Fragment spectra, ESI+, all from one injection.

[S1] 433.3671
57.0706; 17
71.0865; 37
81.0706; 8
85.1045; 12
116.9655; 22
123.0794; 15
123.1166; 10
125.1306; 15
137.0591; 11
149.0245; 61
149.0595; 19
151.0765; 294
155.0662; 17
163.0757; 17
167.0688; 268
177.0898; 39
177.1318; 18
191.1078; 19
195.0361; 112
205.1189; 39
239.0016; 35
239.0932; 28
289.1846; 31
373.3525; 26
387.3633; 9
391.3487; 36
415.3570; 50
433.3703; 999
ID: Best ion formula, uncertain: C28H49O3+. Elutes at 310 s.

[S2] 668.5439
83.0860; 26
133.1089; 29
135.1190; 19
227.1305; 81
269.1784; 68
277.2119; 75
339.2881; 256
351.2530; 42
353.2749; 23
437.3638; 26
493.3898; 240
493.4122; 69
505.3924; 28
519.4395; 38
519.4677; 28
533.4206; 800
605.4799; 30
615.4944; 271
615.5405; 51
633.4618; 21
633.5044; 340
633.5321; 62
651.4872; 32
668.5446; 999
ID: Best ion formula, uncertain: C39H74NO7+. A better scan would help confirm this. Elutes at 311 s.

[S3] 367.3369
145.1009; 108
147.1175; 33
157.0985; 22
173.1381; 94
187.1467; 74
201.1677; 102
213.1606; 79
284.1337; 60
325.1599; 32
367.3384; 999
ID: By mass alone: 147.1175 C11H15+, 145.1009 C11H13+. No confident formula. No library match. Elutes at 335 s.

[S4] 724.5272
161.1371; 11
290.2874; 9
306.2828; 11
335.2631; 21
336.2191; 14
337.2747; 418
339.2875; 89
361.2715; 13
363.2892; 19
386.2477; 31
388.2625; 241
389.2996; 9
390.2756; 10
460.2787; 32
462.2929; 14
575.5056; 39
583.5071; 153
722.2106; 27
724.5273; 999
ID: Tentatively the lipid PE O-36:5 (C41H74NO7P, [M+H]+). Confidence 0.62. Elutes at 384 s.
Peak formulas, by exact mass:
  724.5273 C41H75NO7P+ (precursor)
  583.5071 C39H67O3+
  575.5056 C37H67O4+
  363.2892 C23H39O3+
  337.2747 C21H37O3+

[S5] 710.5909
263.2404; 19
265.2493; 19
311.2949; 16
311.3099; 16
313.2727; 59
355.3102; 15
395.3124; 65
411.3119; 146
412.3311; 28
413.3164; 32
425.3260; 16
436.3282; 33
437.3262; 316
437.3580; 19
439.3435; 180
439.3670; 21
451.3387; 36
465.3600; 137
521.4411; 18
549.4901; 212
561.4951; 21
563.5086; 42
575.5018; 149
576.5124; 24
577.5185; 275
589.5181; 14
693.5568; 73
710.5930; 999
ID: Best ion formula, uncertain: C42H80NO7+. Elutes at 465 s.
Peak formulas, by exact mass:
  710.5930 C42H80NO7+ (precursor)
  589.5181 C38H69O4+
  577.5185 C37H69O4+
  575.5018 C37H67O4+
  563.5086 C39H65NO+•
  549.4901 C35H65O4+
  521.4411 C29H61O7+
  465.3600 C28H49O5+
  439.3435 C26H47O5+
  437.3262 C26H45O5+
  436.3282 C22H46NO7+
  425.3260 C25H45O5+
  411.3119 C24H43O5+
  313.2727 C19H37O3+
  311.2949 C20H39O2+

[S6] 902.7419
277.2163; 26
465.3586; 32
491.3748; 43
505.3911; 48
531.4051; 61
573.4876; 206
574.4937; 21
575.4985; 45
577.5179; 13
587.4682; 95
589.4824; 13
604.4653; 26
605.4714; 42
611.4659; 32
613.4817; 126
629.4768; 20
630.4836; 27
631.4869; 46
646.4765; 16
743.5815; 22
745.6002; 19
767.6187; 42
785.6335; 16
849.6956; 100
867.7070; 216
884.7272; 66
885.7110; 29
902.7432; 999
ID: Best ion formula, uncertain: C55H100NO8+. Elutes at 498 s.
Peak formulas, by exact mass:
  902.7432 C55H100NO8+ (precursor)
  867.7070 C55H95O7+
  849.6956 C55H93O6+
  785.6335 C49H85O7+
  745.6002 C46H81O7+
  743.5815 C46H79O7+
  630.4836 C39H66O6+•
  629.4768 C39H65O6+
  613.4817 C39H65O5+
  589.4824 C37H65O5+
  587.4682 C37H63O5+
  577.5179 C37H69O4+
  573.4876 C37H65O4+
  531.4051 C33H55O5+
  505.3911 C31H53O5+
  491.3748 C30H51O5+
  465.3586 C28H49O5+
  277.2163 C18H29O2+

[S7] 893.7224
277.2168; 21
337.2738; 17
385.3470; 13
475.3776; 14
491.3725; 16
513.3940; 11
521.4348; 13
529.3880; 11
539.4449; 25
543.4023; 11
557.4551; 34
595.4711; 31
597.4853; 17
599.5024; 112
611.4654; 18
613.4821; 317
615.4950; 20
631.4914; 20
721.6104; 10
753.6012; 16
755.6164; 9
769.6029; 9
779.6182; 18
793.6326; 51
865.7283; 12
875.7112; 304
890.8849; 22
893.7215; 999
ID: Best ion formula, uncertain: C57H97O7+. Elutes at 525 s.
Peak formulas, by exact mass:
  893.7215 C57H97O7+ (precursor)
  875.7112 C57H95O6+
  793.6326 C51H85O6+
  779.6182 C50H83O6+
  753.6012 C48H81O6+
  631.4914 C39H67O6+
  613.4821 C39H65O5+
  611.4654 C39H63O5+
  599.5024 C39H67O4+
  595.4711 C39H63O4+
  557.4551 C36H61O4+
  539.4449 C36H59O3+
  491.3725 C30H51O5+
  475.3776 C30H51O4+
  385.3470 C27H45O+
  337.2738 C21H37O3+
  277.2168 C18H29O2+

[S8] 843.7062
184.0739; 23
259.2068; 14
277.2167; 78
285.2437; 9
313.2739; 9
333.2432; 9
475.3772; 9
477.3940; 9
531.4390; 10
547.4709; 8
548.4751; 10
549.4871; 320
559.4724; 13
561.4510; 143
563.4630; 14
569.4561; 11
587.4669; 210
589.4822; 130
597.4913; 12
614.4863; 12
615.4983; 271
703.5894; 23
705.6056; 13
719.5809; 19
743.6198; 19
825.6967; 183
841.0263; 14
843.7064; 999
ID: Best ion formula, uncertain: C53H95O7+. Another ion of the same compound would help confirm this. Confidence 0.88. Elutes at 533 s.
Peak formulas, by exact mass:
  843.7064 C53H95O7+ (precursor)
  825.6967 C53H93O6+
  743.6198 C47H83O6+
  719.5809 C44H79O7+
  703.5894 C44H79O6+
  615.4983 C39H67O5+
  589.4822 C37H65O5+
  587.4669 C37H63O5+
  561.4510 C35H61O5+
  549.4871 C35H65O4+
  277.2167 C18H29O2+
  259.2068 C18H27O+

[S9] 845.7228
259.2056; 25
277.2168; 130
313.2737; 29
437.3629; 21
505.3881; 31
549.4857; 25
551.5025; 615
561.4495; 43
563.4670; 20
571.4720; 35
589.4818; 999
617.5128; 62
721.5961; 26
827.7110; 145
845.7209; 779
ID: Best ion formula, uncertain: C53H97O7+. Elutes at 551 s.
Peak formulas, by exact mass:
  845.7209 C53H97O7+ (precursor)
  827.7110 C53H95O6+
  617.5128 C39H69O5+
  589.4818 C37H65O5+
  561.4495 C35H61O5+
  551.5025 C35H67O4+
  277.2168 C18H29O2+

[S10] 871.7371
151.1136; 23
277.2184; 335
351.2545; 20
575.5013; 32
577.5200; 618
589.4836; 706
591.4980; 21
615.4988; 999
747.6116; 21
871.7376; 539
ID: Best ion formula, uncertain: C53H100NaO7+. Elutes at 566 s.
Peak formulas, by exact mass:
  871.7376 C53H100NaO7+ (precursor)
  615.4988 C37H68NaO5+
  277.2184 C18H29O2+

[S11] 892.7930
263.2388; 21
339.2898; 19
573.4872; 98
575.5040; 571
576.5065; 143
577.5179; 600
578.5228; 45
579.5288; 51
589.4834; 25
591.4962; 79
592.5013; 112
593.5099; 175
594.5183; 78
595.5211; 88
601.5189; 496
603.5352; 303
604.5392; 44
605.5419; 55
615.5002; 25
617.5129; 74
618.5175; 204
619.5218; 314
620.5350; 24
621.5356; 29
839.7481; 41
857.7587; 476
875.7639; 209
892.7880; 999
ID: Precursor loses H2O + NH3 to 857.7587. No confident formula. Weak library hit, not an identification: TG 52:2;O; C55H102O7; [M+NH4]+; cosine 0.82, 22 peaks. Elutes at 567 s.

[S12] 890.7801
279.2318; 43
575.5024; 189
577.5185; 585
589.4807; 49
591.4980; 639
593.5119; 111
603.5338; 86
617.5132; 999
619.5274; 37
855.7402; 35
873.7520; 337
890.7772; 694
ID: Best ion formula, uncertain: C55H104NO7+. Elutes at 574 s.
Peak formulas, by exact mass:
  890.7772 C55H104NO7+ (precursor)
  873.7520 C55H101O7+
  617.5132 C39H69O5+
  603.5338 C39H71O4+
  593.5119 C37H69O5+
  591.4980 C37H67O5+
  589.4807 C37H65O5+
  577.5185 C37H69O4+
  575.5024 C37H67O4+
  279.2318 C18H31O2+

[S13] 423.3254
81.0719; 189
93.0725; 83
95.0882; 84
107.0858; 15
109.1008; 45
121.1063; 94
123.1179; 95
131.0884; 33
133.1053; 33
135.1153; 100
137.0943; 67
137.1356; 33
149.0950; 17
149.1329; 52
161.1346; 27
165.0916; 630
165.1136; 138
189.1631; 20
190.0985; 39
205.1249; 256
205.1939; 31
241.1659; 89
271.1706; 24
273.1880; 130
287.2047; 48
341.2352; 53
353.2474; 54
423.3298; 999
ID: Best ion formula, uncertain: C29H43O2+. A better scan would help confirm this. Elutes at 633 s.

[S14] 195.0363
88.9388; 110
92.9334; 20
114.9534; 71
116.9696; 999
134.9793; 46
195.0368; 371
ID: Reads as inorganic or metal-containing ion. Confidence 0.80. Elutes at 643 s.

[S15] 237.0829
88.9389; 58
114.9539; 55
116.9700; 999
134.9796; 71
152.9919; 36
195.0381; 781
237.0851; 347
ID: Reads as calcium adduct ion (CaC8H21O3S+). Confidence 0.93. Elutes at 668 s.

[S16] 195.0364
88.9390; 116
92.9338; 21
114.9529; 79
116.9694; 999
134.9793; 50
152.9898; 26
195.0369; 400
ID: Reads as inorganic or metal-containing ion. Confidence 0.80. Elutes at 671 s.

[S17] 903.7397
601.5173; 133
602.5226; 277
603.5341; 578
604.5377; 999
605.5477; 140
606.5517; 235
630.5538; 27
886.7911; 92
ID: Ion formula C57H100NaO6+; adduct and structure open. Another ion of the same compound would help confirm this. Elutes at 674 s.

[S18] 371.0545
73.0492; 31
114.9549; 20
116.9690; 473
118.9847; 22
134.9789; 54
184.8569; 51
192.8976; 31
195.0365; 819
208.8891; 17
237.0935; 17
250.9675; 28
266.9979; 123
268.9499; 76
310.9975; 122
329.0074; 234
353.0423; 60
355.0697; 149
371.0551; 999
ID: Reads as metal adduct ion. Confidence 0.78. Elutes at 691 s.

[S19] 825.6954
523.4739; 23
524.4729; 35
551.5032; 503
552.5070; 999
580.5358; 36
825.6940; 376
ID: Best ion formula, uncertain: C51H94NaO6+. Another ion of the same compound would help confirm this. Elutes at 721 s.

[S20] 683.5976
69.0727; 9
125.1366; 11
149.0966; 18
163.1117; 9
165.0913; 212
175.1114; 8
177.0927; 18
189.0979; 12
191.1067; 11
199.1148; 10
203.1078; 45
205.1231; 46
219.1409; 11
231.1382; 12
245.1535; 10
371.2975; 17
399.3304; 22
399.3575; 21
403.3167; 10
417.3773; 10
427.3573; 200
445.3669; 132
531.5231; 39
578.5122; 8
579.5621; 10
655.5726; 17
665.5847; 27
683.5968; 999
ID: Best ion formula, uncertain: C45H79O4+. Confidence 0.73. Elutes at 731 s.
Peak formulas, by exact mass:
  683.5968 C45H79O4+ (precursor)
  665.5847 C45H77O3+
  445.3669 C29H49O3+
  427.3573 C29H47O2+
  371.2975 C25H39O2+
  245.1535 C16H21O2+
  231.1382 C15H19O2+
  205.1231 C13H17O2+
  203.1078 C13H15O2+
  191.1067 C12H15O2+
  165.0913 C10H13O2+
  163.1117 C11H15O+
  149.0966 C10H13O+

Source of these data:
Organism or sample type: Rattus norvegicus
Study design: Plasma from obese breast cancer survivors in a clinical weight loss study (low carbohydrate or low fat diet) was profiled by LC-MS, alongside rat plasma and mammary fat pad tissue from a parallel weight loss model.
Sample: material: mammary gland fat pad; method: QTOF positive mode
Study: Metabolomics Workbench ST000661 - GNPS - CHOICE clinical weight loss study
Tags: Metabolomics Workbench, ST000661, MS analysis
